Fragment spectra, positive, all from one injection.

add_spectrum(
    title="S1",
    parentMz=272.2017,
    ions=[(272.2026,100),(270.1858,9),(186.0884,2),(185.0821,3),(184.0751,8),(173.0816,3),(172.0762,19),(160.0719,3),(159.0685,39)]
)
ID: Likely 2-Nonylquinolin-4(1h)-One, CCCCCCCCCc1cc(=O)c2ccccc2[nH]1 or a close isomer (C18H25NO, [M+H]+). Likely class: Quinolines and derivatives. (p = 0.83). Observed at 277 s.
Structure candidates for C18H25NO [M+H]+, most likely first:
0.33 2-Nonylquinolin-4(1h)-One, CCCCCCCCCc1cc(=O)c2ccccc2[nH]1
0.04 3-methyl-2-octyl-1H-quinolin-4-one, CCCCCCCCc1[nH]c2ccccc2c(=O)c1C
0.63 something else
Peak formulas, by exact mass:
272.2026 = C18H26NO+ (precursor)
172.0762 = C11H10NO+

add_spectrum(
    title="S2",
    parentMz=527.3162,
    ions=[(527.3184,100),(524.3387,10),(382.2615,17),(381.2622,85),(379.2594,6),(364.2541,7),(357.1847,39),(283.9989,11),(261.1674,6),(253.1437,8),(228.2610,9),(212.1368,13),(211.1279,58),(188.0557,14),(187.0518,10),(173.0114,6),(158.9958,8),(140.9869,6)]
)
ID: Likely Rha-C10-C10, CCCCCCCC(CC(=O)O)OC(=O)CC(CCCCCCC)OC1OC(C)C(O)C(O)C1O or a close isomer (C26H48O9, [M+Na]+). Likely class: Fatty Acyls. (p = 0.75). Observed at 288 s.
Structure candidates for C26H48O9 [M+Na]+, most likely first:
0.75 Rha-C10-C10, CCCCCCCC(CC(=O)O)OC(=O)CC(CCCCCCC)OC1OC(C)C(O)C(O)C1O
0.25 something else
Peak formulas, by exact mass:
527.3184 = C26H48NaO9+ (precursor)
381.2622 = C20H38NaO5+
357.1847 = C16H30NaO7+
261.1674 = C13H25O5+
211.1279 = C10H20NaO3+

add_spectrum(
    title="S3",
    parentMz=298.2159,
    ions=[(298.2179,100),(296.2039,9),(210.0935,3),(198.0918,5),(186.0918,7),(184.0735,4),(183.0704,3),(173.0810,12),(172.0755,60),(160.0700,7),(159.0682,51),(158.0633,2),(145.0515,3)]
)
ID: Tentatively CCCCCCCCC=CCc1cc(=O)c2ccccc2[nH]1 or a related isomer (C20H27NO, [M+H]+). Likely class: Quinolines and derivatives. (p = 0.52). Observed at 280 s.
Structure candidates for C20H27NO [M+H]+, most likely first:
0.52 CCCCCCCCC=CCc1cc(=O)c2ccccc2[nH]1
0.06 2-[(E)-dec-1-enyl]-1-methylquinolin-4-one, CCCCCCCCC=Cc1cc(=O)c2ccccc2n1C
0.04 2-octyl-1-prop-1-enylquinolin-4-one, CC=Cn1c(CCCCCCCC)cc(=O)c2ccccc21
0.38 something else
Peak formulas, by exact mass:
298.2179 = C20H28NO+ (precursor)
198.0918 = C13H12NO+
186.0918 = C12H12NO+
184.0735 = C12H10NO+
172.0755 = C11H10NO+

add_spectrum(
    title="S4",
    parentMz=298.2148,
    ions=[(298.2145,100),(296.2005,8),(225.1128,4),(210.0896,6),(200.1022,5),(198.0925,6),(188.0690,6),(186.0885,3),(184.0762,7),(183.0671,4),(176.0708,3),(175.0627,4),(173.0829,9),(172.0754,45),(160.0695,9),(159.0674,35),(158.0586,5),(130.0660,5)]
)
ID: Tentatively CCCCCCCCC=CCc1cc(=O)c2ccccc2[nH]1 or a related isomer (C20H27NO, [M+H]+). Likely class: Quinolines and derivatives. (p = 0.64). Observed at 269 s.
Structure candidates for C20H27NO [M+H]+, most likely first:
0.49 CCCCCCCCC=CCc1cc(=O)c2ccccc2[nH]1
0.06 2-[(E)-dec-1-enyl]-1-methylquinolin-4-one, CCCCCCCCC=Cc1cc(=O)c2ccccc2n1C
0.04 2-octyl-1-prop-1-enylquinolin-4-one, CC=Cn1c(CCCCCCCC)cc(=O)c2ccccc21
0.41 something else
Peak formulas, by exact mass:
298.2145 = C20H28NO+ (precursor)
198.0925 = C13H12NO+
184.0762 = C12H10NO+
172.0754 = C11H10NO+
158.0586 = C10H8NO+
130.0660 = C9H8N+

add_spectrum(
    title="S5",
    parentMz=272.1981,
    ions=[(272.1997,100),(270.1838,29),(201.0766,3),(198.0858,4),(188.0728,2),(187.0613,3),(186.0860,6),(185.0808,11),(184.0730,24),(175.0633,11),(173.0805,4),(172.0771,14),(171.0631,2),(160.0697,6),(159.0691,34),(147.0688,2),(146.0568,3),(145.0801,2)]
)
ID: Probably not a sample metabolite as such: magnesium adduct ion, MgC13H27N3Na+. This scan alone may not settle the call. (p = 0.53). Observed at 282 s.

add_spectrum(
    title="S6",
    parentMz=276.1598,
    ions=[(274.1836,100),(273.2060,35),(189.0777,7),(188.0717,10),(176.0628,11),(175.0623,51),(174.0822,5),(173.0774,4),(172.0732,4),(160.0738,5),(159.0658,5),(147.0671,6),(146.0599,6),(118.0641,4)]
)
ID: C16H22NO3+; most likely C16H21NO3 as [M+H]+. No structure assigned. Much of the strong signal is not assigned to this ion. Observed at 273 s.

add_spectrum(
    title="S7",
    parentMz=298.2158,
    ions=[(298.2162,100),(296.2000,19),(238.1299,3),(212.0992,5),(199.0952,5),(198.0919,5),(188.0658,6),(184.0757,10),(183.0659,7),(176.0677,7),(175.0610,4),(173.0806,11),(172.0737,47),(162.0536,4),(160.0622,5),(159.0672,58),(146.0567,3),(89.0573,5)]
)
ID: Tentatively CCCCCCCCC=CCc1cc(=O)c2ccccc2[nH]1 or a related isomer (C20H27NO, [M+H]+). Likely class: Quinolines and derivatives. (p = 0.63). Observed at 265 s.
Structure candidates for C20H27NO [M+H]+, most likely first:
0.49 CCCCCCCCC=CCc1cc(=O)c2ccccc2[nH]1
0.06 2-[(E)-dec-1-enyl]-1-methylquinolin-4-one, CCCCCCCCC=Cc1cc(=O)c2ccccc2n1C
0.04 2-octyl-1-prop-1-enylquinolin-4-one, CC=Cn1c(CCCCCCCC)cc(=O)c2ccccc21
0.41 something else
Peak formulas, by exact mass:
298.2162 = C20H28NO+ (precursor)
198.0919 = C13H12NO+
184.0757 = C12H10NO+
172.0737 = C11H10NO+

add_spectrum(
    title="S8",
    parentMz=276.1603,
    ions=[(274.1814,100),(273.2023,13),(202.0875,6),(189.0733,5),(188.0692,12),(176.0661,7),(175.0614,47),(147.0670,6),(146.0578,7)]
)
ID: C16H22NO3+; most likely C16H21NO3 as [M+H]+. No structure assigned. Much of the strong signal is not assigned to this ion. Observed at 269 s.

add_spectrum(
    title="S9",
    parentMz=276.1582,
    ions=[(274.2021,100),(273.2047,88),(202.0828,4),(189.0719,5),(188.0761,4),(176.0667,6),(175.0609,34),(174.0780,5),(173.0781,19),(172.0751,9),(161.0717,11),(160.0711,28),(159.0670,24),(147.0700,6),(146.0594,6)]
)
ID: Ion formula probably C16H22NO3+. Much of the strong signal is not assigned to this ion. Observed at 276 s.

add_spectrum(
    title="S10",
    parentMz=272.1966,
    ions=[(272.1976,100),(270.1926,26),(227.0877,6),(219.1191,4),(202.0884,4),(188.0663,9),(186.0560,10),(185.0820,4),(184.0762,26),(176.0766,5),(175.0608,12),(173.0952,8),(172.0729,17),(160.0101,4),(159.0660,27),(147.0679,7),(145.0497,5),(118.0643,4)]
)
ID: Probably not a sample metabolite as such: magnesium adduct ion, MgC13H27N3Na+. This scan alone may not settle the call. (p = 0.65). Observed at 289 s.

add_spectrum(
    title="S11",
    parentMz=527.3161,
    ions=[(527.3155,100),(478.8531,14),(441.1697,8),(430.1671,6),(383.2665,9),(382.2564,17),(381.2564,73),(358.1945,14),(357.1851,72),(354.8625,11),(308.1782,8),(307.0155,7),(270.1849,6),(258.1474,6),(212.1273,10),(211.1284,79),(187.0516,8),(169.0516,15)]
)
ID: Likely Rha-C10-C10, CCCCCCCC(CC(=O)O)OC(=O)CC(CCCCCCC)OC1OC(C)C(O)C(O)C1O or a close isomer (C26H48O9, [M+Na]+). Likely class: Fatty Acyls. (p = 0.77). Observed at 290 s.
Structure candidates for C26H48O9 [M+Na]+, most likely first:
0.77 Rha-C10-C10, CCCCCCCC(CC(=O)O)OC(=O)CC(CCCCCCC)OC1OC(C)C(O)C(O)C1O
0.23 something else
Peak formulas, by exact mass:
527.3155 = C26H48NaO9+ (precursor)
383.2665 = C18H39O8+
357.1851 = C16H30NaO7+
211.1284 = C10H20NaO3+

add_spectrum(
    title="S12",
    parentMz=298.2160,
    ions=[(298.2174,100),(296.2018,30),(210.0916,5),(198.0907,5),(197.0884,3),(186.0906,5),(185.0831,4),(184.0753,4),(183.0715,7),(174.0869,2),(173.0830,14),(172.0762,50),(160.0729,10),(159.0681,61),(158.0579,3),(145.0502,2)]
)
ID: Tentatively CCCCCCCCC=CCc1cc(=O)c2ccccc2[nH]1 or a related isomer (C20H27NO, [M+H]+). Likely class: Quinolines and derivatives. (p = 0.51). Observed at 286 s.
Structure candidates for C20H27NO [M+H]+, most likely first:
0.51 CCCCCCCCC=CCc1cc(=O)c2ccccc2[nH]1
0.06 2-[(E)-dec-1-enyl]-1-methylquinolin-4-one, CCCCCCCCC=Cc1cc(=O)c2ccccc2n1C
0.04 2-octyl-1-prop-1-enylquinolin-4-one, CC=Cn1c(CCCCCCCC)cc(=O)c2ccccc21
0.39 something else
Peak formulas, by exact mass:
298.2174 = C20H28NO+ (precursor)
198.0907 = C13H12NO+
186.0906 = C12H12NO+
184.0753 = C12H10NO+
172.0762 = C11H10NO+

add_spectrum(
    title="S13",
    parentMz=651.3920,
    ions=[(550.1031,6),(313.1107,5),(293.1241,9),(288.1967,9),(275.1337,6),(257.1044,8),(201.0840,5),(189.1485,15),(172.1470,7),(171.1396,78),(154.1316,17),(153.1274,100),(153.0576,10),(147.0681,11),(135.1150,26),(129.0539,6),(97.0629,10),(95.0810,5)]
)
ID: Tentatively Rha-Rha-C10-C10, CCCCCCCC(CC(=O)O)OC(=O)CC(CCCCCCC)OC1OC(C)C(O)C(O)C1OC1OC(C)C(O)C(O)C1O or a related isomer (C32H58O13, [M+H]+). Likely class: Fatty Acyls. (p = 0.58). Observed at 287 s.
Structure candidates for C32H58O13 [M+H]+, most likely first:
0.58 Rha-Rha-C10-C10, CCCCCCCC(CC(=O)O)OC(=O)CC(CCCCCCC)OC1OC(C)C(O)C(O)C1OC1OC(C)C(O)C(O)C1O
0.12 CCCCCCCC(CC(=O)O)OC(=O)CC(CCCCCCC)OC1OC(C)C(O)C(OC2OC(C)C(O)C(O)C2O)C1O
0.30 something else
Peak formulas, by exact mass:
293.1241 = C12H21O8+
257.1044 = C12H17O6+
189.1485 = C10H21O3+
171.1396 = C10H19O2+
153.1274 = C10H17O+
135.1150 = C10H15+
129.0539 = C6H9O3+
97.0629 = C6H9O+

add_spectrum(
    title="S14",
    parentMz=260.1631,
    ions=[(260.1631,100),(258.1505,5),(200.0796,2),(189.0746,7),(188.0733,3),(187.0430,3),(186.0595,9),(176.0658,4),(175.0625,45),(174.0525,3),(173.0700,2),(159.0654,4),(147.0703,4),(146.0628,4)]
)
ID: C16H22NO2+; most likely C16H21NO2 as [M+H]+. No structure assigned. This scan alone may not settle the call. (p = 0.74). Observed at 284 s.
Structure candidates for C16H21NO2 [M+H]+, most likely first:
0.18 2-heptyl-3-hydroxy-4(1H)-Quinolone, CCCCCCCc1nc2ccccc2c(O)c1O
0.82 something else

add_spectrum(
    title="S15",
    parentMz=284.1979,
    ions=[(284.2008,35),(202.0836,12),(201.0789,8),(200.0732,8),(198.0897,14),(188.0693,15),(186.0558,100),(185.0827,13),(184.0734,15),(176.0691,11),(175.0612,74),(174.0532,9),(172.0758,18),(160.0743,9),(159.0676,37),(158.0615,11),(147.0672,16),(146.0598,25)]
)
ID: Probably not a sample metabolite as such: calcium adduct ion, CaC13H30N3O+. (p = 0.91). Observed at 284 s.

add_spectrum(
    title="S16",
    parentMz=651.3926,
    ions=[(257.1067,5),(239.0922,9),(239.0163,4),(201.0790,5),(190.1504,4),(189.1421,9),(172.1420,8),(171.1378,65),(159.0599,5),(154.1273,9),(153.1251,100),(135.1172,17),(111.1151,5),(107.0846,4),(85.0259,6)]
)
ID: The ion is C32H59O13+. Much of the strong signal is not assigned to this ion. Observed at 291 s.

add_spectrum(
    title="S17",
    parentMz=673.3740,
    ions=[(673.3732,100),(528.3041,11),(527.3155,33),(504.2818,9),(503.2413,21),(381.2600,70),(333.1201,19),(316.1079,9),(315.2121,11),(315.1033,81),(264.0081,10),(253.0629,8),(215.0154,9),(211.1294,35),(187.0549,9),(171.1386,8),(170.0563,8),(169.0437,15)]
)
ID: Ion formula probably C32H58NaO13+. (p = 0.58). Observed at 286 s.
Structure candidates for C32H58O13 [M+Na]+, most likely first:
0.38 Rha-Rha-C10-C10, CCCCCCCC(CC(=O)O)OC(=O)CC(CCCCCCC)OC1OC(C)C(O)C(O)C1OC1OC(C)C(O)C(O)C1O
0.05 CCCCCCCC(CC(=O)O)OC(=O)CC(CCCCCCC)OC1OC(C)C(O)C(OC2OC(C)C(O)C(O)C2O)C1O
0.03 CCCCCCCC(CC(=O)O)OC(=O)CC(CCCCCCC)OC1(OC2OC(C)C(O)C(O)C2O)COC(C)C(O)C1O
0.54 something else
Peak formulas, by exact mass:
673.3732 = C32H58NaO13+ (precursor)
527.3155 = C26H48NaO9+
503.2413 = C22H40NaO11+
333.1201 = C14H21O9+
215.0154 = C6H8NaO7+
211.1294 = C10H20NaO3+
171.1386 = C10H19O2+

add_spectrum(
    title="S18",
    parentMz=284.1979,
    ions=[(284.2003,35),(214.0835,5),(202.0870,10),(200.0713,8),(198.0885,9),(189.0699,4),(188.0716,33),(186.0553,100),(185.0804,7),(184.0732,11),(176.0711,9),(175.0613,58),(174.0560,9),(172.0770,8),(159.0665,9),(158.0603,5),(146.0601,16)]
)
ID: Probably not a sample metabolite as such: calcium adduct ion, CaC13H30N3O+. (p = 0.91). Observed at 288 s.

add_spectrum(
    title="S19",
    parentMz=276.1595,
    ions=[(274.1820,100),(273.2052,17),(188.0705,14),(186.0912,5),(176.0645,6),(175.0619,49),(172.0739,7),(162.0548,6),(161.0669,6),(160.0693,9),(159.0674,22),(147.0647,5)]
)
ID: The ion is C16H22NO3+. This scan alone may not settle the call. Much of the strong signal is not assigned to this ion. Observed at 265 s.

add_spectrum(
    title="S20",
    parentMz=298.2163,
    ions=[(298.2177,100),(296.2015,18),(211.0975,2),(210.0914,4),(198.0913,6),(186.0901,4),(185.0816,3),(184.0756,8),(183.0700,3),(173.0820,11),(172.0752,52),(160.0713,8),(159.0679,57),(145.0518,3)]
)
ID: Tentatively CCCCCCCCC=CCc1cc(=O)c2ccccc2[nH]1 or a related isomer (C20H27NO, [M+H]+). Likely class: Quinolines and derivatives. (p = 0.52). Observed at 288 s.
Structure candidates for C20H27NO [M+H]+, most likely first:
0.52 CCCCCCCCC=CCc1cc(=O)c2ccccc2[nH]1
0.06 2-[(E)-dec-1-enyl]-1-methylquinolin-4-one, CCCCCCCCC=Cc1cc(=O)c2ccccc2n1C
0.04 2-octyl-1-prop-1-enylquinolin-4-one, CC=Cn1c(CCCCCCCC)cc(=O)c2ccccc21
0.38 something else
Peak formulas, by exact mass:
298.2177 = C20H28NO+ (precursor)
198.0913 = C13H12NO+
186.0901 = C12H12NO+
184.0756 = C12H10NO+
172.0752 = C11H10NO+

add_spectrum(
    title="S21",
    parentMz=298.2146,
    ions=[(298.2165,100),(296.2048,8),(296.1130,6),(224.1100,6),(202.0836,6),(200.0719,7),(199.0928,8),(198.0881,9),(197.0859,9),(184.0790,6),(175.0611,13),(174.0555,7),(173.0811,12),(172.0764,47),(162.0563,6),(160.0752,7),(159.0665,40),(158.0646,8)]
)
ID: C20H28NO+; most likely C20H27NO as [M+H]+. No structure assigned. Observed at 267 s.

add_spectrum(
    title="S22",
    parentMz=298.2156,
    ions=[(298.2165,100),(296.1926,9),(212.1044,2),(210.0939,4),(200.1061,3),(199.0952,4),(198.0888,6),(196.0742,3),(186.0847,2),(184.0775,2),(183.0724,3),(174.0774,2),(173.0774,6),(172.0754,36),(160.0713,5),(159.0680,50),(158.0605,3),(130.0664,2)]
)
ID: Tentatively CCCCCCCCC=CCc1cc(=O)c2ccccc2[nH]1 or a related isomer (C20H27NO, [M+H]+). Likely class: Quinolines and derivatives. (p = 0.50). Observed at 276 s.
Structure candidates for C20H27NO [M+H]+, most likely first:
0.50 CCCCCCCCC=CCc1cc(=O)c2ccccc2[nH]1
0.06 2-[(E)-dec-1-enyl]-1-methylquinolin-4-one, CCCCCCCCC=Cc1cc(=O)c2ccccc2n1C
0.04 2-octyl-1-prop-1-enylquinolin-4-one, CC=Cn1c(CCCCCCCC)cc(=O)c2ccccc21
0.40 something else
Peak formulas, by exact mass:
298.2165 = C20H28NO+ (precursor)
212.1044 = C14H14NO+ loss of C6H14
200.1061 = C13H14NO+ loss of C7H14
184.0775 = C12H10NO+
172.0754 = C11H10NO+
158.0605 = C10H8NO+
130.0664 = C9H8N+

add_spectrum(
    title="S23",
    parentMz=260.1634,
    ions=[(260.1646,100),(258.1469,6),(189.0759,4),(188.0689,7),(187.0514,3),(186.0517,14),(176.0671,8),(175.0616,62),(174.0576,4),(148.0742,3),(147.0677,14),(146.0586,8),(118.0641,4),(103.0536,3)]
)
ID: C16H22NO2+; most likely C16H21NO2 as [M+H]+. No structure assigned. (p = 0.77). Observed at 276 s.
Structure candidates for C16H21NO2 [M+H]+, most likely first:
0.38 2-heptyl-3-hydroxy-4(1H)-Quinolone, CCCCCCCc1nc2ccccc2c(O)c1O
0.62 something else
Peak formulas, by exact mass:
260.1646 = C16H22NO2+ (precursor)
188.0689 = C11H10NO2+ loss of C5H12
148.0742 = C9H10NO+
146.0586 = C9H8NO+
118.0641 = C8H8N+
103.0536 = C8H7+

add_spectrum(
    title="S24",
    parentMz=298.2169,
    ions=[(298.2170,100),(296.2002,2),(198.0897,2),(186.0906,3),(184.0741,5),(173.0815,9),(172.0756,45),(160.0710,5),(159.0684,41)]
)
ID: Tentatively CCCCCCCCC=CCc1cc(=O)c2ccccc2[nH]1 or a related isomer (C20H27NO, [M+H]+). Likely class: Quinolines and derivatives. (p = 0.53). Observed at 290 s.
Structure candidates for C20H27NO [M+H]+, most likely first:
0.53 CCCCCCCCC=CCc1cc(=O)c2ccccc2[nH]1
0.06 2-[(E)-dec-1-enyl]-1-methylquinolin-4-one, CCCCCCCCC=Cc1cc(=O)c2ccccc2n1C
0.04 2-octyl-1-prop-1-enylquinolin-4-one, CC=Cn1c(CCCCCCCC)cc(=O)c2ccccc21
0.37 something else
Peak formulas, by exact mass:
298.2170 = C20H28NO+ (precursor)
198.0897 = C13H12NO+
186.0906 = C12H12NO+
184.0741 = C12H10NO+
172.0756 = C11H10NO+

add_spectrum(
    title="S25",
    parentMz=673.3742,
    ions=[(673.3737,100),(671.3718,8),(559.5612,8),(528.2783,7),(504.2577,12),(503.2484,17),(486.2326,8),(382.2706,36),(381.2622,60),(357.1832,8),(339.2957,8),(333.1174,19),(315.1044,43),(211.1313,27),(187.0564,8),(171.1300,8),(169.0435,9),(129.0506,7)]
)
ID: Tentatively Rha-Rha-C10-C10, CCCCCCCC(CC(=O)O)OC(=O)CC(CCCCCCC)OC1OC(C)C(O)C(O)C1OC1OC(C)C(O)C(O)C1O or a related isomer (C32H58O13, [M+Na]+). (p = 0.63). Observed at 284 s.
Structure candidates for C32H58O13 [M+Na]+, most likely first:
0.63 Rha-Rha-C10-C10, CCCCCCCC(CC(=O)O)OC(=O)CC(CCCCCCC)OC1OC(C)C(O)C(O)C1OC1OC(C)C(O)C(O)C1O
0.06 CCCCCCCC(CC(=O)O)OC(=O)CC(CCCCCCC)OC1OC(C)C(O)C(OC2OC(C)C(O)C(O)C2O)C1O
0.05 CCCCCCCC(CC(=O)O)OC(=O)CC(CCCCCCC)OC1(OC2OC(C)C(O)C(O)C2O)COC(C)C(O)C1O
0.04 CCCCCC(C)C(CC(=O)O)OC(=O)CC(OC1OC(C)C(O)C(O)C1OC1OC(C)C(O)C(O)C1O)C(C)CCCCC
0.22 something else
Peak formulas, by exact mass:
129.0506 = C4H10NaO3+

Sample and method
Species: Pseudomonas aeruginosa
MS platform: microTOF LC
Preparation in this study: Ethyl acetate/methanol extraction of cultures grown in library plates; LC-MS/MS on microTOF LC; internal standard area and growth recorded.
Strain: PA14
Genotype: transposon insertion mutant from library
Extract: ethyl acetate/methanol
Data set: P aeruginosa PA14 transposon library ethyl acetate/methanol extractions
